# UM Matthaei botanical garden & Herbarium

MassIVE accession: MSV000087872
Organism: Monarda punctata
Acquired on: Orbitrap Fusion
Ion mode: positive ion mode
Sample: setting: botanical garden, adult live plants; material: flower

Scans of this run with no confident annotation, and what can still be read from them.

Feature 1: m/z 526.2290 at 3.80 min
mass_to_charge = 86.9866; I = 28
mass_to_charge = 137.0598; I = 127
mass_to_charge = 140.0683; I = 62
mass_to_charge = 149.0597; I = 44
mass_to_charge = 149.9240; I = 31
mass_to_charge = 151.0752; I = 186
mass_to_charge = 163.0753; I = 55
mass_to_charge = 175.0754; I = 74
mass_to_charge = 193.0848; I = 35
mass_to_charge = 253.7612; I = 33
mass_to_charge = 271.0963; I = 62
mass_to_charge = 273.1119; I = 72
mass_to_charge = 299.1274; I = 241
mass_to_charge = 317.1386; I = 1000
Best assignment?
[M+NH4]+ of C25H32O11; a weak lead is 4,7'-Epoxy-3'-methoxy-4',5,9,9'-lignanetetrol 9'-glucoside, COc1cc(C2Oc3c(O)cc(CCCO)cc3C2COC2OC(CO)C(O)C(O)C2O)ccc1O or something close to it. Likely class: 2-arylbenzofuran flavonoids.
Fragment ions: 317.1386 C18H21O5+; 299.1274 C18H19O4+; 273.1119 C16H17O4+; 271.0963 C16H15O4+; 175.0754 C11H11O2+; 163.0753 C10H11O2+; 151.0752 C9H11O2+; 149.0597 C9H9O2+; 137.0598 C8H9O2+
Candidates for C25H32O11 [M+NH4]+, with the chance of each: 4,7'-Epoxy-3'-methoxy-4',5,9,9'-lignanetetrol 9'-glucoside, COc1cc(C2Oc3c(O)cc(CCCO)cc3C2COC2OC(CO)C(O)C(O)C2O)ccc1O (0.28); Massonianoside D, COc1cc(C2Oc3c(O)cc(CCCO)cc3C2CO)ccc1OC1OC(CO)C(O)C(O)C1O (0.04); not listed (0.68)

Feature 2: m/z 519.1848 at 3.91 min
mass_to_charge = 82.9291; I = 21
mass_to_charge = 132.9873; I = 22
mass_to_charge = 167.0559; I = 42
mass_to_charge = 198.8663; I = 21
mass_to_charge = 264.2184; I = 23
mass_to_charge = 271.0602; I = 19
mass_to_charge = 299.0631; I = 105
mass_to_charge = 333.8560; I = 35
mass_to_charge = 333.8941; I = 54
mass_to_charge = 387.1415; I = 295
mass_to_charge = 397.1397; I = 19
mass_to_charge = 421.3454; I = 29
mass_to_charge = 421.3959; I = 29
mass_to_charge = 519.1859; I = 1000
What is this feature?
Tentative composition C26H31O11+. A better scan would help confirm this.

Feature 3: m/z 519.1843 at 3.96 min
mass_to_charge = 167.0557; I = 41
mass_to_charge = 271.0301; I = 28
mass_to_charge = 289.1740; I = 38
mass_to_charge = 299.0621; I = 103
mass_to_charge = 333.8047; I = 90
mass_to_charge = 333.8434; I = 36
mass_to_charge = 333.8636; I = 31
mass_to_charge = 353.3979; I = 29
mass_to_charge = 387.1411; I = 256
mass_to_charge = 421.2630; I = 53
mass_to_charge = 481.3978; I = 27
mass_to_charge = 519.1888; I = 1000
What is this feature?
Tentative composition C26H31O11+. A better scan would help confirm this.

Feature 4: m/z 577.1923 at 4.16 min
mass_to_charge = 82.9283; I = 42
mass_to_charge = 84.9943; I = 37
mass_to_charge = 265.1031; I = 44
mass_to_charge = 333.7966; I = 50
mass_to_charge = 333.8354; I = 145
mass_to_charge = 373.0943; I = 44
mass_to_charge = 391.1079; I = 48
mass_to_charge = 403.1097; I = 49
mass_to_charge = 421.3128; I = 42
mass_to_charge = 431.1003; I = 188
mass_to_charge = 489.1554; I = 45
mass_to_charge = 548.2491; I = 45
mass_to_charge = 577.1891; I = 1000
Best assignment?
Tentative composition C26H34NaO13+. A better scan would help confirm this.

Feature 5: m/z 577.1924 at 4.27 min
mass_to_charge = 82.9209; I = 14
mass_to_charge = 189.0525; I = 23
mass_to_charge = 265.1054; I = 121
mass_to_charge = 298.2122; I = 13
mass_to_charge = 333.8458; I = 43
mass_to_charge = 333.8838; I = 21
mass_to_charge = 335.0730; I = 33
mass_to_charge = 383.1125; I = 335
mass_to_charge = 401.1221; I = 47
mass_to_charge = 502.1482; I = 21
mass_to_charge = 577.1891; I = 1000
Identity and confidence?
Tentative composition C26H34NaO13+. A better scan would help confirm this.
Fragment ions: 577.1891 precursor; 383.1125 C19H20NaO7+; 335.0730 C14H16NaO8+; 265.1054 C12H18NaO5+; 189.0525 C9H10NaO3+

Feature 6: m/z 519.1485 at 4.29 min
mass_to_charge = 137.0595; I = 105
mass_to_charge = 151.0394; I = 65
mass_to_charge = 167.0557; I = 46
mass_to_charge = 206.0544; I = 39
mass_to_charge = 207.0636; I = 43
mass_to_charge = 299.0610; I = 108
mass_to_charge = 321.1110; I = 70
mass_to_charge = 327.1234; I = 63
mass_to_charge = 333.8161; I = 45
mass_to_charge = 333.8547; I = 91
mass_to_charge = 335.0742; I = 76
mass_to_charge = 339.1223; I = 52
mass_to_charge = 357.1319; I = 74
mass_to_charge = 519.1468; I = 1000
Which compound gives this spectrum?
[M+Na]+ of C23H28O12; a weak lead is COc1cc(C(=O)OCC2OC(Oc3cc(OC)c(OC)c(OC)c3)C(O)C(O)C2O)ccc1O or something close to it. Likely class: Tannins.
Fragment ions: 519.1468 precursor; 335.0742 C14H16NaO8+; 327.1234 C19H19O5+; 299.0610 C9H15O11+; 207.0636 C9H12NaO4+; 206.0544 C9H11NaO4+•; 167.0557 C5H11O6+; 151.0394 C8H7O3+; 137.0595 C8H9O2+
Candidates for C23H28O12 [M+Na]+, with the chance of each: COc1cc(C(=O)OCC2OC(Oc3cc(OC)c(OC)c(OC)c3)C(O)C(O)C2O)ccc1O (0.10); not listed (0.90)

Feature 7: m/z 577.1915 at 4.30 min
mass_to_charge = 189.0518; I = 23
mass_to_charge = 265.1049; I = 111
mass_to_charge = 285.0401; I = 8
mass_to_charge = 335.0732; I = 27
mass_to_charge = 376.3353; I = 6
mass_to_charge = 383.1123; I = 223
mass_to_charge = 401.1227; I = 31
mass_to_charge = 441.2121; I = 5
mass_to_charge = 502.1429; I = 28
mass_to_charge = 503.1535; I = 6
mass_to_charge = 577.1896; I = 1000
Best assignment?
C26H34NaO13+; most likely C26H34O13 as [M+Na]+. No structure assigned. A better scan would help confirm this.
Fragment ions: 577.1896 precursor; 502.1429 C23H27NaO11+•; 383.1123 C19H20NaO7+; 335.0732 C14H16NaO8+; 265.1049 C12H18NaO5+; 189.0518 C9H10NaO3+

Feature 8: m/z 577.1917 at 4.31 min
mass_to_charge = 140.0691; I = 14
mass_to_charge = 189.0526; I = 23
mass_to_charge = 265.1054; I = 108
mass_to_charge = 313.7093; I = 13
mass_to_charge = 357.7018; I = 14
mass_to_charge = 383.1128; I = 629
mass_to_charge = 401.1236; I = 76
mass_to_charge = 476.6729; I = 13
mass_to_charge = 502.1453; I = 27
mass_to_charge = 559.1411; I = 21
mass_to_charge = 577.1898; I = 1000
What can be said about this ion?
Tentative composition C26H34NaO13+. A better scan would help confirm this.

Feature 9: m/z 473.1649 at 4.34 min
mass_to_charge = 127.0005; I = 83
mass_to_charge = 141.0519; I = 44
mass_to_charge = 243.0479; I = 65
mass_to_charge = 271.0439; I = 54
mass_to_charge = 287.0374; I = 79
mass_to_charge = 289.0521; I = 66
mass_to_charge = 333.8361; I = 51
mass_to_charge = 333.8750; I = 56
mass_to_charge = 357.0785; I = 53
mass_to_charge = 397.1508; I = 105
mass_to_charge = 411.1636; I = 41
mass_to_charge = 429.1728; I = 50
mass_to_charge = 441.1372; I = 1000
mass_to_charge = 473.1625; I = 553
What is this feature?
Tentative composition C19H30NaO12+.
Fragment ions: 473.1625 precursor; 441.1372 C18H26NaO11+; 429.1728 C18H30NaO10+; 411.1636 C18H28NaO9+; 397.1508 C19H25O9+; 357.0785 C13H18NaO10+; 289.0521 C9H14NaO9+; 287.0374 C9H12NaO9+; 243.0479 C8H12NaO7+; 141.0519 C5H10NaO3+; 127.0005 C3H4NaO4+

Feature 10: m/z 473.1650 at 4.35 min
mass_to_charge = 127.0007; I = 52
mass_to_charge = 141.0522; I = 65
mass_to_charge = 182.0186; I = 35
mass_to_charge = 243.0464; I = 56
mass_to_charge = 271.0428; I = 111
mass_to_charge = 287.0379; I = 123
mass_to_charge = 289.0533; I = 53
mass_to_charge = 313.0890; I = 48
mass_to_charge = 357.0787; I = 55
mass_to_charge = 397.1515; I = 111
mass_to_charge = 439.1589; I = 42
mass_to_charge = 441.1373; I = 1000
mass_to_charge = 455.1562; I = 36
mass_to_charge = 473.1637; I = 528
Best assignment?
Tentative composition C19H30NaO12+.
Fragment ions: 473.1637 precursor; 441.1373 C18H26NaO11+; 397.1515 C19H25O9+; 357.0787 C13H18NaO10+; 313.0890 C12H18NaO8+; 289.0533 C9H14NaO9+; 287.0379 C9H12NaO9+; 271.0428 C9H12NaO8+; 141.0522 C5H10NaO3+; 127.0007 C3H4NaO4+

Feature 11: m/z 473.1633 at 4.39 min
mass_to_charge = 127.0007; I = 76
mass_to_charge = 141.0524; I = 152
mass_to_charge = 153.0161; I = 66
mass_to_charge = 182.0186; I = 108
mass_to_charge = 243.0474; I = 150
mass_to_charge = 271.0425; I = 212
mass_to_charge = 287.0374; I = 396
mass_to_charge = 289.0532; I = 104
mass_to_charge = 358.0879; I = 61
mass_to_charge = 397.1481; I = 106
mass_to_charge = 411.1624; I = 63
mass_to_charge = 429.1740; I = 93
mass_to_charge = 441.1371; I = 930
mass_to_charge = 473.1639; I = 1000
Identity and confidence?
Tentative composition C19H30NaO12+.
Fragment ions: 473.1639 precursor; 441.1371 C18H26NaO11+; 429.1740 C18H30NaO10+; 411.1624 C18H28NaO9+; 289.0532 C9H14NaO9+; 287.0374 C9H12NaO9+; 271.0425 C9H12NaO8+; 243.0474 C8H12NaO7+; 153.0161 C5H6NaO4+; 141.0524 C5H10NaO3+; 127.0007 C3H4NaO4+

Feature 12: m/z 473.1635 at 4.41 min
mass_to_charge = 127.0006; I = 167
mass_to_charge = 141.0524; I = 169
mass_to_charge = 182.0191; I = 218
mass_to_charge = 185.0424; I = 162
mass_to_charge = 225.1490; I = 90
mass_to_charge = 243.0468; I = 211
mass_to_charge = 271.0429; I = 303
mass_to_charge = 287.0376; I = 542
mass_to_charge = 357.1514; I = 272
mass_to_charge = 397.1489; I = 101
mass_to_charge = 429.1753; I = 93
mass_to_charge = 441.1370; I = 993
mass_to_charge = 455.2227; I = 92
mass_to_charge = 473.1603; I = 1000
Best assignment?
Neutral losses: CH4O to 441.1370. Candidate ion formulas, none certain: C19H30NaO12+ (score 0.50, explains 87%). If right, neutral C19H30O12, [M+Na]+. Assuming C19H30NaO12+: main product ions: 441.1370 C18H26NaO11+, 429.1753 C18H30NaO10+, 357.1514 C15H26NaO8+, 287.0376 C9H12NaO9+, 271.0429 C9H12NaO8+, 243.0468 C8H12NaO7+, 225.1490 C13H21O3+, 185.0424 C6H10NaO5+, 141.0524 C5H10NaO3+, 127.0006 C3H4NaO4+.

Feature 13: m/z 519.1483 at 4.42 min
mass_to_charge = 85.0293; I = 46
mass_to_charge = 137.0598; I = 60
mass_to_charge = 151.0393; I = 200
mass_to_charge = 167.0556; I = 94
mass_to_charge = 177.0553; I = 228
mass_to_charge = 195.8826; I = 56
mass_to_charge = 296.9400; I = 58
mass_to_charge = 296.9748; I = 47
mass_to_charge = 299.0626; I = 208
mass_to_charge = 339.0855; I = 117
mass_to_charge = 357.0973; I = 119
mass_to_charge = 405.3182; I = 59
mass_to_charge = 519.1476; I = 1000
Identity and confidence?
[M+Na]+ of C23H28O12; a weak lead is COc1cc(C(=O)OCC2OC(Oc3cc(OC)c(OC)c(OC)c3)C(O)C(O)C2O)ccc1O or something close to it. Likely class: Tannins. A better scan would help confirm this.
Fragment ions: 519.1476 precursor; 357.0973 C19H17O7+; 339.0855 C17H16NaO6+; 299.0626 C9H15O11+; 177.0553 C10H9O3+; 167.0556 C5H11O6+; 151.0393 C8H7O3+; 137.0598 C8H9O2+; 85.0293 C4H5O2+

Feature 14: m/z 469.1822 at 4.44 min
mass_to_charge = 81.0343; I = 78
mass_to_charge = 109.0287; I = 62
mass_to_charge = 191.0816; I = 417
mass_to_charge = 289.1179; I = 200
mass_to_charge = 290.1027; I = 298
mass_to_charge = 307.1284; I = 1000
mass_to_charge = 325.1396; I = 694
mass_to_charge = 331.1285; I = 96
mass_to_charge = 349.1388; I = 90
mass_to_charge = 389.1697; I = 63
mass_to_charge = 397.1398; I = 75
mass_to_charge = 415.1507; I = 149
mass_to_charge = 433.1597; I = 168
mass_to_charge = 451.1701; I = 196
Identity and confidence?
Tentative composition C21H29N2O10+.
Fragment ions: 451.1701 C21H27N2O9+; 433.1597 C21H25N2O8+; 415.1507 C21H23N2O7+; 397.1398 C21H21N2O6+; 389.1697 C20H25N2O6+; 349.1388 C17H21N2O6+; 331.1285 C17H19N2O5+; 325.1396 C15H21N2O6+; 307.1284 C15H19N2O5+; 290.1027 C15H16NO5+; 289.1179 C15H17N2O4+; 191.0816 C10H11N2O2+; 109.0287 C6H5O2+; 81.0343 C5H5O+

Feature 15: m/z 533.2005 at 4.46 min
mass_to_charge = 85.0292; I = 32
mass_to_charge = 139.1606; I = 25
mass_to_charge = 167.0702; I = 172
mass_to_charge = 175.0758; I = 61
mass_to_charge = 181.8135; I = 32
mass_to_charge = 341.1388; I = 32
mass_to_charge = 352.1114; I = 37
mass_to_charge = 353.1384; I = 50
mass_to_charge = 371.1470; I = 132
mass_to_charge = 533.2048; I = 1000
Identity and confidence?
Neutral losses: C6H10O5 to 371.1470, C6H12O6 to 353.1384. Low-mass fragments fit 85.0292 C4H5O2+. Candidate ion formulas, none certain: C22H33N2O13+ (score 0.13, explains 84%).
